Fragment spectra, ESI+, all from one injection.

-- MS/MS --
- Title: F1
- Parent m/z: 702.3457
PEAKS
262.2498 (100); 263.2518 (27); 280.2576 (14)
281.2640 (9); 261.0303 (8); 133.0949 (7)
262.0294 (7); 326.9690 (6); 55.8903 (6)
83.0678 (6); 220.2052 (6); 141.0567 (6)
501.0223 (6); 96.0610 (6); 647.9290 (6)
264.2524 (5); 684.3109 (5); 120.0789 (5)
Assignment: Not annotated. Elutes at 311 s.

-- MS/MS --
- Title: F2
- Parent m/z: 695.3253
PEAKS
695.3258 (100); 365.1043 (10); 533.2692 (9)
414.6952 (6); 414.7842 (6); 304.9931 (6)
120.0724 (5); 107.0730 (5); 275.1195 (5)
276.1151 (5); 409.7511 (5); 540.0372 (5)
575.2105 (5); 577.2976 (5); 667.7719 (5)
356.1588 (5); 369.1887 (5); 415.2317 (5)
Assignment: Ion formula probably C33H52NaO14+. Elutes at 320 s.

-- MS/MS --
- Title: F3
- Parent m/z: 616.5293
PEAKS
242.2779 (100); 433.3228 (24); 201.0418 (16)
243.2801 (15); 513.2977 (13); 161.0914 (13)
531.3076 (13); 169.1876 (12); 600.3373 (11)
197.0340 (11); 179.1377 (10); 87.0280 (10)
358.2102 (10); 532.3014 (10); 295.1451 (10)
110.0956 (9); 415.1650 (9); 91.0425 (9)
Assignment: Small ions: 161.0914 C6H13N2O3+, 110.0956 C7H12N+. Elutes at 365 s.

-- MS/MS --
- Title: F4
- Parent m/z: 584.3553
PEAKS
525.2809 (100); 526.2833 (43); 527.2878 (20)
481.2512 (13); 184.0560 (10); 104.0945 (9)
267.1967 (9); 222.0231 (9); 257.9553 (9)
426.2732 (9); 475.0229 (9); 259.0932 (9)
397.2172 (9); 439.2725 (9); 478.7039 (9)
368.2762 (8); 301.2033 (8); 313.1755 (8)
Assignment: Ion formula probably C32H51NNaO7+. Elutes at 368 s.
Peaks: 259.0932 = C13H16NaO4+; 267.1967 = C16H27O3+; 368.2762 = C19H39NNaO4+; 525.2809 = C29H42NaO7+ (C3H9N lost)

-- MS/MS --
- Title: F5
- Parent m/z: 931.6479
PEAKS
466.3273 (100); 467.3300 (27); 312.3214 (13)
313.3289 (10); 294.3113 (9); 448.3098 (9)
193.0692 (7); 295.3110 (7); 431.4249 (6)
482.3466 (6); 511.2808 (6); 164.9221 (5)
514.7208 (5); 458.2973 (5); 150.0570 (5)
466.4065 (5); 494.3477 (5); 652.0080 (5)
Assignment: Probably LPE O-18:1, C23H48NO6P, as [2M+H]+. Another ion of the same compound would help confirm this. Elutes at 421 s.
Peaks: 295.3110 = C19H39N2+; 431.4249 = C30H55O+; 448.3098 = C23H48NO3P2+; 466.3273 = C23H49NO6P+; 482.3466 = C27H48NO6+; 494.3477 = C28H48NO6+

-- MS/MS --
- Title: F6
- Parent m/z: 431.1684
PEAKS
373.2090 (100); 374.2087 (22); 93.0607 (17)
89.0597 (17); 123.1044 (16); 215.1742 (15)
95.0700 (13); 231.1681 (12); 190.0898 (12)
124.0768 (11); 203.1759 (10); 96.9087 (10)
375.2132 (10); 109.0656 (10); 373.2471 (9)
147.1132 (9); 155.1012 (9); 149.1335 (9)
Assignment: Small ions: 109.0656 C7H9O+, 89.0597 C4H9O2+. Possible markers: 89.0597 (polyethylene glycol unit). Elutes at 460 s.

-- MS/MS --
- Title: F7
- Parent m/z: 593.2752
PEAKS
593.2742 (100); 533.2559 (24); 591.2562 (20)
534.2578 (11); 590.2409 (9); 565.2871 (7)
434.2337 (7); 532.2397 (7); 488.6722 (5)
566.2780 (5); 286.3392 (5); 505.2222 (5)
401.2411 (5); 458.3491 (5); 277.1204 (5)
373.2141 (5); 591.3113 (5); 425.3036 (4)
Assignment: Ion formula probably C35H37N4O5+. Another ion of the same compound would help confirm this. Elutes at 486 s.

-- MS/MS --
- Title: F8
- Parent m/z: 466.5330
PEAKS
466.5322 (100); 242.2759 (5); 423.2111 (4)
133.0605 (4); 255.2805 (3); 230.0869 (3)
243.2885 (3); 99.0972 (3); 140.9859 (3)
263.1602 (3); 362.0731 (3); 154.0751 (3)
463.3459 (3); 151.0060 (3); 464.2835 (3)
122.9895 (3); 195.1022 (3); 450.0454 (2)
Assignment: Ion formula probably C32H68N+. This scan alone may not settle the call. Elutes at 554 s.

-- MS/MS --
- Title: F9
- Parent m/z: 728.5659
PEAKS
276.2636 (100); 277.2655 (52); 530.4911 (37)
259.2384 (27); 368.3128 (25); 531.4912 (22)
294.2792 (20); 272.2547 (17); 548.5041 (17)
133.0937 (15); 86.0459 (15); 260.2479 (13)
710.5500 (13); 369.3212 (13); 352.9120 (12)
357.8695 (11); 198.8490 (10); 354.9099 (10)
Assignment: Composition C41H78NO9+; not identified further. This scan alone may not settle the call. Some main peaks are unassigned, so the spectrum may be mixed. Elutes at 575 s.

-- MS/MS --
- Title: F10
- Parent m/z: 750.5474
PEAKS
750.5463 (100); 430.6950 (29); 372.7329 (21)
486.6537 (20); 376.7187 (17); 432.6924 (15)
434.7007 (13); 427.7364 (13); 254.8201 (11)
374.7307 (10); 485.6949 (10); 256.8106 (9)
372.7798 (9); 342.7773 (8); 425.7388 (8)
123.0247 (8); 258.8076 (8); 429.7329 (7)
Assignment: Ion formula probably C41H77NNaO9+. Another ion of the same compound would help confirm this. Some main peaks are unassigned, so the spectrum may be mixed. Elutes at 575 s.

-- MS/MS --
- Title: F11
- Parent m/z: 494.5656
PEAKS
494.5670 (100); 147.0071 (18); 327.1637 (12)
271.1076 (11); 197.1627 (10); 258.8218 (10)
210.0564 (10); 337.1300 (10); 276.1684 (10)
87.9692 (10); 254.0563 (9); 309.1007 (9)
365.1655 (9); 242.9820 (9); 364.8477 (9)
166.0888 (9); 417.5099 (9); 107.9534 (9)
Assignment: Ion formula probably C34H72N+. This scan alone may not settle the call. Elutes at 583 s.

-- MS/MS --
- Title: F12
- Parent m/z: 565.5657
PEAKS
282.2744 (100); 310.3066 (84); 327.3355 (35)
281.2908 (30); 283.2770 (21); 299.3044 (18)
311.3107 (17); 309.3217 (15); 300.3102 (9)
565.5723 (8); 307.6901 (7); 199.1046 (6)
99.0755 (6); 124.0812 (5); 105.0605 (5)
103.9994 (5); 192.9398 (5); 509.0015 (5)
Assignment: Composition C36H73N2O2+; not identified further. This scan alone may not settle the call. Some main peaks are unassigned, so the spectrum may be mixed. Elutes at 633 s.

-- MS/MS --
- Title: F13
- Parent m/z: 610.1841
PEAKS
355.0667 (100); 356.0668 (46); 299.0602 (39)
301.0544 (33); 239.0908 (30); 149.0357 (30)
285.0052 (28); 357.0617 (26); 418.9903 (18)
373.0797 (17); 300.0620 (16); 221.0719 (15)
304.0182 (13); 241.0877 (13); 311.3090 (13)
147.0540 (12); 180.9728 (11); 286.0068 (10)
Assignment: Likely siloxane background ion. This scan alone may not settle the call. Elutes at 656 s.

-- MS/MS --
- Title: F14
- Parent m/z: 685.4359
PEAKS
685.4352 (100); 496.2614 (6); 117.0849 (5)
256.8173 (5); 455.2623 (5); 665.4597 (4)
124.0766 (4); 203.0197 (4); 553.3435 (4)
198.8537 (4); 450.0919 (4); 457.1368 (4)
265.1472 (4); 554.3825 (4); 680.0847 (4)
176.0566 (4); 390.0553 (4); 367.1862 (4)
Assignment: Composition C42H63NaO4P+; not identified further. Another ion of the same compound would help confirm this. Elutes at 664 s.

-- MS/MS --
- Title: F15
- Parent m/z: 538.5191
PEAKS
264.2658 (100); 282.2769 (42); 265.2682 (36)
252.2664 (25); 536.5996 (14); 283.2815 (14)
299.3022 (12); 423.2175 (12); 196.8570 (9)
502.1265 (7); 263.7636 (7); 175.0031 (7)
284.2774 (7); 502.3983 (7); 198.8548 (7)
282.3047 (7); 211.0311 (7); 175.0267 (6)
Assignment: Composition C34H68NO3+; not identified further. Some main peaks are unassigned, so the spectrum may be mixed. Elutes at 665 s.

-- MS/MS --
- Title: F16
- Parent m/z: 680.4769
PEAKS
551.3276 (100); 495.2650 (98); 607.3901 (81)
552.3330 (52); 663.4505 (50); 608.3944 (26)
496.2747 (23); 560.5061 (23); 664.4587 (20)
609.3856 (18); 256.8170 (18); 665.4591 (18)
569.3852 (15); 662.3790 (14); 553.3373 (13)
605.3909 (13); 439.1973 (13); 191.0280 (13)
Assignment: [M+NH4]+ of C42H63O4P; best candidate, uncertain: Tris(2,4-di-tert-butylphenyl)phosphate, CC(C)(C)c1ccc(OP(=O)(Oc2ccc(C(C)(C)C)cc2C(C)(C)C)Oc2ccc(C(C)(C)C)cc2C(C)(C)C)c(C(C)(C)C)c1. Elutes at 665 s.
Peaks: 495.2650 = C30H40O4P+; 496.2747 = C30H41O4P+•; 551.3276 = C34H48O4P+; 607.3901 = C38H56O4P+ (C4H11N lost); 663.4505 = C42H64O4P+ (NH3 lost); 664.4587 = C42H65O4P+•; 665.4591 = C41H64NO4P+•
Candidates for C42H63O4P [M+NH4]+, with the chance of each: Tris(2,4-di-tert-butylphenyl)phosphate, CC(C)(C)c1ccc(OP(=O)(Oc2ccc(C(C)(C)C)cc2C(C)(C)C)Oc2ccc(C(C)(C)C)cc2C(C)(C)C)c(C(C)(C)C)c1 (0.68); not listed (0.32)

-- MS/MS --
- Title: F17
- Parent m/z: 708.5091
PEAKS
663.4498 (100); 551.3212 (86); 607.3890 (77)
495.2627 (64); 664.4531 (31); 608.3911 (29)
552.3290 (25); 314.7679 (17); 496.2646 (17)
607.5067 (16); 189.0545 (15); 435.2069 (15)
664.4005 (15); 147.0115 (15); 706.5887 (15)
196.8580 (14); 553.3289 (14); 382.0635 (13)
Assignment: Mass differences fit C2H7N to 663.4498. Elutes at 668 s.

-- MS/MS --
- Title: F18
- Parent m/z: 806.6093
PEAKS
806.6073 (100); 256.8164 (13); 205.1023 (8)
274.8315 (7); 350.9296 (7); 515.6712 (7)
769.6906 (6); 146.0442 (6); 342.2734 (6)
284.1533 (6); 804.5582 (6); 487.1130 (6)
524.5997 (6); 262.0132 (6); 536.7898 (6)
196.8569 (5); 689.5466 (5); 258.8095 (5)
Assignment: Ion formula probably C45H85NNaO9+. Another ion of the same compound would help confirm this. Elutes at 680 s.

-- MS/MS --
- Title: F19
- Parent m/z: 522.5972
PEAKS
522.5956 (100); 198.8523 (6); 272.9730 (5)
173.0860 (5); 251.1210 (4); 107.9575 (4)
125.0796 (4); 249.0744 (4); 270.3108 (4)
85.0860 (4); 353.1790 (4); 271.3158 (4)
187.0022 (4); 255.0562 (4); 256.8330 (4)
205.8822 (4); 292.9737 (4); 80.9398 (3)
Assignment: Ion formula probably C36H76N+. This scan alone may not settle the call. Elutes at 691 s.

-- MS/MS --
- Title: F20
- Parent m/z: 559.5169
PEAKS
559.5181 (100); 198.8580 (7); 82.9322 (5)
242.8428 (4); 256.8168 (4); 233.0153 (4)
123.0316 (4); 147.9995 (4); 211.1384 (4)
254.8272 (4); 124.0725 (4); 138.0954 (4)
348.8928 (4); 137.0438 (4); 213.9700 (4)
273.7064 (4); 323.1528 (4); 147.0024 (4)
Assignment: Ion formula probably C34H68N2NaO2+. Another ion of the same compound would help confirm this. Elutes at 731 s.

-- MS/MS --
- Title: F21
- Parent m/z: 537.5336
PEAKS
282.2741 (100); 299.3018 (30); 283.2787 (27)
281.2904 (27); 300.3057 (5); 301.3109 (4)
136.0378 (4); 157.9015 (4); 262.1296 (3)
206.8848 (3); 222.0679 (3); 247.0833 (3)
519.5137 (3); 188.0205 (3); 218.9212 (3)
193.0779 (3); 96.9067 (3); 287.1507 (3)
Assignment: Ion formula probably C34H69N2O2+. This scan alone may not settle the call. Some main peaks are unassigned, so the spectrum may be mixed. Elutes at 732 s.

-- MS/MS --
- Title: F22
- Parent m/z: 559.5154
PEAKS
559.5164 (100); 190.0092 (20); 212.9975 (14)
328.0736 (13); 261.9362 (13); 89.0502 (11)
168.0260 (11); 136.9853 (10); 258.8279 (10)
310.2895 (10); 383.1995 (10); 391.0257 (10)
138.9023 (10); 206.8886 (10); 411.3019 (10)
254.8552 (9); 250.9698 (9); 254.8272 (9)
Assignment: Ion formula probably C34H68N2NaO2+. Another ion of the same compound would help confirm this. Elutes at 763 s.

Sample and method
Source given for the study: Porites
Mass spectrometer: maXis
Method: maXis QTOF
Dataset: Coral Interface Metabolomics
